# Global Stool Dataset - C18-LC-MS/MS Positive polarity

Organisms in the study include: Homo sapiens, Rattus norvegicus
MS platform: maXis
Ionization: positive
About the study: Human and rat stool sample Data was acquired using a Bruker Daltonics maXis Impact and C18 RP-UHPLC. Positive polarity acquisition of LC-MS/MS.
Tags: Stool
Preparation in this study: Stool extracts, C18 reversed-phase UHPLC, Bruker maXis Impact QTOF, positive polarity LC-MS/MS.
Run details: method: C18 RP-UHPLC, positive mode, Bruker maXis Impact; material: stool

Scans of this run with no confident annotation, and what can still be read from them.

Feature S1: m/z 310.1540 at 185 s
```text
	103.053:0.082 (C8H7+)
	120.079:0.228 (C8H10N+)
	130.064:0.104 (C9H8N+)
	130.086:0.103 (C6H12NO2+)
	132.085:0.113
	133.060:0.095
	145.026:0.114
	156.082:0.158 (C11H10N+)
	161.062:0.088
	178.056:0.094
	186.091:1.000 (C12H12NO+)
	187.095:0.163
	191.105:0.096 (C12H15O2+)
	198.088:0.186
	200.106:0.676 (C13H14NO+)
	201.110:0.214
	207.067:0.102
	228.099:0.366 (C14H14NO2+ (C4H6N2 lost))
	248.104:0.106 (C17H14NO+ (CH6N2O lost))
	251.096:0.090
	269.090:0.094
	310.153:0.281 (precursor)
```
Ion formula probably C18H20N3O2+. Class: Indoles and derivatives.
Ranked candidates for C18H19N3O2 [M+H]+: Cc1nccn1CC1CCc2c(c3cccc(O)c3n2C)C1=O, p=29%; Cc1nccn1CC1CCc2c(c3ccc(O)cc3n2C)C1=O, p=10%; Cc1nccn1CC1CCc2c(c3cc(O)ccc3n2C)C1=O, p=10%; something else, p=51%

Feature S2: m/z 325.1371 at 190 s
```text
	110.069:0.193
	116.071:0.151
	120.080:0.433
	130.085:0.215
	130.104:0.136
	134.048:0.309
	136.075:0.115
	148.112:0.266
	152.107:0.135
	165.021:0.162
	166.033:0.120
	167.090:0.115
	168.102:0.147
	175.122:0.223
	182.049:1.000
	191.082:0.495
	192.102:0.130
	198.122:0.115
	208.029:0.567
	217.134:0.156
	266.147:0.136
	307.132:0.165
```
By mass alone: 116.071 C5H10NO2+. No confident formula. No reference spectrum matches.

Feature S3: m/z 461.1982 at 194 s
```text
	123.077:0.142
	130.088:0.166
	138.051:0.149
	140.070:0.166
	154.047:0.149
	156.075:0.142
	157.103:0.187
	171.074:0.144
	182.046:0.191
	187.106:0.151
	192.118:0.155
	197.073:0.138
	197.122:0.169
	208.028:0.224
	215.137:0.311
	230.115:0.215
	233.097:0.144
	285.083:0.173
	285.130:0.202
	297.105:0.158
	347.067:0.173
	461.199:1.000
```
Ion formula probably C21H33O11+. Another ion of the same compound would help confirm this. Some main peaks are unassigned, so the spectrum may be mixed.

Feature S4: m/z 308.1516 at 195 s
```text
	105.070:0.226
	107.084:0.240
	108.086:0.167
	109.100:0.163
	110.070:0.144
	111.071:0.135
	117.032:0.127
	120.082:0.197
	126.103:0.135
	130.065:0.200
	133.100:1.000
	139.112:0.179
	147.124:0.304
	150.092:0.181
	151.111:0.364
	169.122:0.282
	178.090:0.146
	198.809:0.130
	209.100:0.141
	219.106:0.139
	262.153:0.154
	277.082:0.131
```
By mass alone: 147.124 C5H15N4O+. Formula candidates: C13H26NO5S+ (79% of fragment height). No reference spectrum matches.

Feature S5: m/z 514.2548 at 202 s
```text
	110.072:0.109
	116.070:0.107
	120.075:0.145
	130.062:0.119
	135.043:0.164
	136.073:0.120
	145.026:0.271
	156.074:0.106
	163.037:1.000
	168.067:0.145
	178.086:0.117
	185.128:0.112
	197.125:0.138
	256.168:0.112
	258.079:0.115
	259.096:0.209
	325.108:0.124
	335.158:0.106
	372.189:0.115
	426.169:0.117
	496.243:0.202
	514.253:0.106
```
Neutral losses: H2O to 496.243. By mass alone: 116.070 C5H10NO2+. Formula candidates: C27H36N3O7+ (95% of fragment height). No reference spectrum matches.

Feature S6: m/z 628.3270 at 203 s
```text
	120.079:0.208 (C8H10N+)
	128.071:0.200 (C6H10NO2+)
	129.098:0.233
	155.079:0.550
	159.074:0.298
	165.050:0.214
	171.081:0.208
	173.093:0.352 (C7H13N2O3+)
	184.108:0.212 (C8H14N3O2+)
	186.123:0.327 (C8H16N3O2+)
	187.106:0.267
	204.084:0.219
	243.135:0.408
	245.105:0.188
	258.153:0.237
	261.142:0.256
	284.121:0.541
	341.177:0.229
	353.200:0.200 (C13H29N4O7+)
	415.220:1.000
	437.214:0.273
	514.276:0.187
```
C27H46N7O10+; most likely C27H45N7O10 as [M+H]+. No structure assigned. This scan alone may not settle the call.

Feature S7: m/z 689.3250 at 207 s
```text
	126.060:0.057
	144.066:0.084 (C6H10NO3+)
	147.076:0.086 (C5H11N2O3+)
	150.054:0.057 (C8H8NO2+)
	168.067:0.055
	183.077:0.055 (C8H11N2O3+)
	187.110:0.055 (C13H15O+)
	195.111:0.062
	215.139:0.066 (C10H19N2O3+)
	234.122:0.098 (C12H16N3O2+)
	262.115:0.063
	300.132:0.118
	300.156:0.086
	331.162:0.226
	341.153:0.066
	359.168:0.155
	360.170:0.101
	428.211:1.000
	429.213:0.190
	430.220:0.069
	440.246:0.059
	689.332:0.068
```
C31H45N8O10+; most likely C31H44N8O10 as [M+H]+. No structure assigned. This scan alone may not settle the call.

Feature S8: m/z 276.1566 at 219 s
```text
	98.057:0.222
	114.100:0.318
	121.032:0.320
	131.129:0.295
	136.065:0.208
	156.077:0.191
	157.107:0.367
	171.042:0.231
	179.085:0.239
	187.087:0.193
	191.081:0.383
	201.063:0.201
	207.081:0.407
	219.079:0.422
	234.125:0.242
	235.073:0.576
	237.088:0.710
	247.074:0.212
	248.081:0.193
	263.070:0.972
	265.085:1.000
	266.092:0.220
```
By mass alone: 131.129 C5H15N4+. No confident formula. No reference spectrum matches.

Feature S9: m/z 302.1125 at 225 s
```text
	100.021:0.075
	103.054:0.083 (C8H7+)
	110.057:0.095
	119.059:0.169 (C7H7N2+)
	121.074:0.080 (C7H9N2+)
	123.076:0.064
	130.067:0.100
	137.043:0.154
	138.054:0.212 (C7H8NO2+)
	140.065:0.088
	146.025:0.070
	148.040:0.069 (C8H6NO2+)
	148.066:0.095
	149.070:1.000 (C8H9N2O+)
	150.072:0.116
	152.070:0.222 (C8H10NO2+)
	153.079:0.439
	165.065:0.221 (C8H9N2O2+)
	166.070:0.123
	242.078:0.070 (C14H12NO3+ (CH4N2O lost))
	296.191:0.085
	302.111:0.073 (precursor)
```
C15H16N3O4+; most likely C15H15N3O4 as [M+H]+. No structure assigned.
Ranked candidates for C15H15N3O4 [M+H]+: Cc1ncc(CO)c(C=NNc2ccc(C(=O)O)cc2)c1O, p=53%; Cc1ncc(CO)c(C=NN=Cc2ccc(O)c(O)c2)c1O, p=6%; Cc1ncc(CO)c(C=NNC(=O)c2ccc(O)cc2)c1O, p=4%; Cc1ncc(CO)c(C=NNc2cccc(C(=O)O)c2)c1O, p=3%; something else, p=34%

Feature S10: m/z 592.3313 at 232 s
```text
	120.078:0.158
	128.073:0.146
	136.071:0.118 (C3H10N3O3+)
	147.113:0.116 (C6H15N2O2+)
	155.082:0.094 (C7H11N2O2+)
	157.097:0.158 (C7H13N2O2+)
	167.085:0.099 (C13H11+)
	175.115:0.099
	182.079:0.102
	185.092:0.152 (C8H13N2O3+)
	187.106:0.139
	199.180:0.143 (C11H23N2O+)
	205.100:0.083 (C16H13+)
	209.094:0.133 (C15H13O+)
	215.133:0.162
	227.174:0.175 (C12H23N2O2+)
	228.186:0.086
	279.132:1.000 (C14H19N2O4+)
	280.138:0.196
	366.167:0.217 (C17H24N3O6+)
	392.164:0.089
	401.209:0.095
```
C29H46N5O8+; most likely C29H45N5O8 as [M+H]+. No structure assigned. Class: Polypeptides. This scan alone may not settle the call.

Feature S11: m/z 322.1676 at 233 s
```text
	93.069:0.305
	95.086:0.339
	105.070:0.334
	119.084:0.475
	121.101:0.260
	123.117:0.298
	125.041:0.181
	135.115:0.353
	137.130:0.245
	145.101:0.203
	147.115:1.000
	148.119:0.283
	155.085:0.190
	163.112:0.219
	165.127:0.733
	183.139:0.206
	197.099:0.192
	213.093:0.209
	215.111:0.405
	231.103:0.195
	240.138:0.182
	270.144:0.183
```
Neutral losses: C3H9NO2 to 231.103. By mass alone: 123.117 C9H15+, 121.101 C9H13+, 95.086 C7H11+. Formula candidates: C14H28NO5S+ (87% of fragment height). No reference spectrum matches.

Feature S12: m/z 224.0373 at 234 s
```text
	50.989:0.064 (H3OS+)
	95.059:0.058
	123.100:0.066
	133.074:0.065
	136.020:0.059 (C7H6NS+ (C3H4O3 lost))
	138.083:0.056
	147.012:0.185
	148.016:0.098
	156.077:0.077
	162.028:0.094
	162.109:0.062
	164.016:0.559 (C8H6NOS+ (C2H4O2 lost))
	165.024:0.905
	165.052:0.078
	166.027:0.170
	167.015:0.140 (C8H7O2S+ (C2H3NO lost))
	167.036:0.055
	167.080:0.085
	178.041:0.082
	183.100:0.059
	209.890:0.056
	224.036:1.000 (precursor)
```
C10H10NO3S+; most likely C10H9NO3S as [M+H]+. No structure assigned.

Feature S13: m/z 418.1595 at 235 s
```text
	105.069:0.082 (C8H9+)
	109.028:0.072 (C6H5O2+)
	118.087:0.082 (C5H12NO2+)
	120.081:0.078 (C8H10N+)
	127.040:0.076
	129.102:0.092
	136.078:0.095
	157.095:0.078
	168.056:1.000 (C9H11ClN+)
	169.059:0.194
	170.053:0.266
	177.101:0.082
	186.069:0.155 (C9H13ClNO+)
	188.065:0.131
	197.127:0.072
	205.096:0.074 (C10H18ClO2+)
	214.108:0.108 (C10H16NO4+)
	224.068:0.073
	229.156:0.092 (C16H21O+)
	264.073:0.074
	266.101:0.091 (C13H16NO5+)
	344.085:0.135 (C15H19ClNO6+ (C4H10O lost))
```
Ion formula probably C19H29ClNO7+. This scan alone may not settle the call.
Ranked candidates for C19H28ClNO7 [M+H]+: CC(NC(C)(C)C)C(OC1OC(C(=O)O)C(O)C(O)C1O)c1cccc(Cl)c1, p=39%; CC(C(O)c1cccc(Cl)c1)N(C1OC(C(=O)O)C(O)C(O)C1O)C(C)(C)C, p=3%; something else, p=58%

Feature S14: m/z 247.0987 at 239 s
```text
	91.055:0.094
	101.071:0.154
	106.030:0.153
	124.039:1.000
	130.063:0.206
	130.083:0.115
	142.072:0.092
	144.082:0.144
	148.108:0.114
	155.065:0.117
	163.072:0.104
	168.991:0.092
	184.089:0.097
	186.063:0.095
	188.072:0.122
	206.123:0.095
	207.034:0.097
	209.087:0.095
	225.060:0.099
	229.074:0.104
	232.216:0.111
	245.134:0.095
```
By mass alone: 101.071 C4H9N2O+. No confident formula. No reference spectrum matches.

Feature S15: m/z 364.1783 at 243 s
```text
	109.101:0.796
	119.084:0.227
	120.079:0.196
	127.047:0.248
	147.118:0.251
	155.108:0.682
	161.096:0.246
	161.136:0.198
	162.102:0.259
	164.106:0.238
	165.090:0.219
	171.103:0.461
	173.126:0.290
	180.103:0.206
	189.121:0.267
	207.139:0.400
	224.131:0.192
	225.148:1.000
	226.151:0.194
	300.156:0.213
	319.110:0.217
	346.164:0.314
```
Neutral losses: H2O to 346.164, C8H13NO5 to 161.096. By mass alone: 155.108 C9H15O2+. No confident formula. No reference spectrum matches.

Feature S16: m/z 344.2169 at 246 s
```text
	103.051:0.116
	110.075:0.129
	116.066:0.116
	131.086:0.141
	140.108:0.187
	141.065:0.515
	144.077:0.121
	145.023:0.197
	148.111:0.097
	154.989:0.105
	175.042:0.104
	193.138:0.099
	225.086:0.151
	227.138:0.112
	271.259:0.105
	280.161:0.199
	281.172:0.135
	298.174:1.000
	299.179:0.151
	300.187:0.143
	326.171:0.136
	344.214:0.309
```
Neutral losses: C2H6O to 298.174. No confident formula. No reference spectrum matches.

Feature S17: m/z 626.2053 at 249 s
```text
	120.081:0.066 (C8H10N+)
	123.042:0.056 (C7H7O2+)
	130.110:0.044
	144.084:0.049
	189.054:0.267 (C11H9O3+)
	190.054:0.046
	274.142:1.000 (C16H20NO3+)
	275.145:0.172
	276.149:0.099
	333.056:0.082
	337.144:0.046
	349.162:0.044 (C19H25O6+)
	365.086:0.054 (C17H17O9+)
	450.174:0.322 (C22H28NO9+)
	451.178:0.109
	477.990:0.067
	541.001:0.135
	542.004:0.051
	568.806:0.049
	623.031:0.449
	624.033:0.134
	626.205:0.090 (precursor)
```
C28H36NO15+; most likely C28H35NO15 as [M+H]+. No structure assigned.

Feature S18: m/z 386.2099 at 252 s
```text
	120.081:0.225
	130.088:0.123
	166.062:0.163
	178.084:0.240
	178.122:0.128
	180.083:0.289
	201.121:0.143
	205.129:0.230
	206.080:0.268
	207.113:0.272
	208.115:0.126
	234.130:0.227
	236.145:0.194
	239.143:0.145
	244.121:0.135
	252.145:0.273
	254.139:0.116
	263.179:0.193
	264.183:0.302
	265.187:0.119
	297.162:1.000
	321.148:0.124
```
Formula candidates: C18H32N3O4S+ (96% of fragment height). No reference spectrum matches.

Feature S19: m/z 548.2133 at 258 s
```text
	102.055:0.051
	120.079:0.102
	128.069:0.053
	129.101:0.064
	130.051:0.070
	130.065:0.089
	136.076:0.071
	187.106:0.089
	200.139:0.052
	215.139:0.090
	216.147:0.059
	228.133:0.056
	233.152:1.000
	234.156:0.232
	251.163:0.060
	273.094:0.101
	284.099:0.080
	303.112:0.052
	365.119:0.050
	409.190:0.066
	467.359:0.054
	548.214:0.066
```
By mass alone: 130.065 C9H8N+, 102.055 C4H8NO2+. No confident formula. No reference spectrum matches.

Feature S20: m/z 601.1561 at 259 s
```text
	106.029:0.739 (C6H4NO+)
	107.033:0.101
	110.070:0.046 (C5H8N3+)
	124.039:0.729 (C6H6NO2+)
	136.075:0.055 (C8H10NO+)
	156.073:0.071
	173.127:0.096
	183.115:0.075 (C14H15+)
	197.126:0.060
	201.123:0.076
	215.139:0.056
	223.098:0.049
	227.103:0.051
	229.060:0.165 (C12H9N2O3+)
	229.112:0.058
	232.058:0.109
	355.091:0.397
	356.094:0.114
	357.098:0.053
	478.124:1.000
	479.129:0.350
	601.154:0.419 (precursor)
```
[M+H]+ of C30H24N4O10; probably Nicofuranose, O=C(OCC1OC(O)(COC(=O)c2cccnc2)C(OC(=O)c2cccnc2)C1OC(=O)c1cccnc1)c1cccnc1 or a near isomer. Class: Carboxylic acids and derivatives.
Ranked candidates for C30H24N4O10 [M+H]+: Nicofuranose, O=C(OCC1OC(O)(COC(=O)c2cccnc2)C(OC(=O)c2cccnc2)C1OC(=O)c1cccnc1)c1cccnc1, p=36%; O=C(OC1C(O)C(O)C(OC(=O)c2cccnc2)C(OC(=O)c2cccnc2)C1OC(=O)c1cccnc1)c1cccnc1, p=8%; O=C(OCC1OC(OC(=O)c2cccnc2)C(OC(=O)c2cccnc2)C(OC(=O)c2cccnc2)C1O)c1cccnc1 (in silico), p=3%; O=C(OCC1OC(OC(=O)c2cccnc2)C(O)C(OC(=O)c2cccnc2)C1OC(=O)c1cccnc1)c1cccnc1 (in silico), p=3%; something else, p=50%

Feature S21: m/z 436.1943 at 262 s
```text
	105.069:0.118 (C8H9+)
	110.074:0.176
	120.080:0.189 (C8H10N+)
	123.044:0.154 (C7H7O2+)
	130.066:0.118 (C9H8N+)
	131.087:0.146
	152.108:0.109 (C9H14NO+)
	154.067:0.133
	157.076:0.119
	162.058:0.128
	167.073:0.115
	177.101:0.109
	189.052:0.631 (C11H9O3+)
	208.071:0.189
	211.137:0.134
	215.074:0.130 (C6H15O8+)
	227.108:0.132 (C15H15O2+)
	274.143:1.000 (C16H20NO3+)
	275.147:0.189
	303.049:0.403
	313.145:0.111 (C19H21O4+)
	384.186:0.116
```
Ion formula probably C22H30NO8+. This scan alone may not settle the call.

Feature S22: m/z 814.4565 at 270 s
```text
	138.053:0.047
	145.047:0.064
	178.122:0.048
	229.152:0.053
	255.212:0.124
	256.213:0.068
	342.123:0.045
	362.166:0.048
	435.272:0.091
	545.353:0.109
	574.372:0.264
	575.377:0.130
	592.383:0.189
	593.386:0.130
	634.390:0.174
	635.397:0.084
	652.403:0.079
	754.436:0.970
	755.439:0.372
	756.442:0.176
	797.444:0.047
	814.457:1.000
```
Neutral losses: C2H4O2 to 754.436, C6H12O6 to 634.390. No confident formula. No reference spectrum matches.
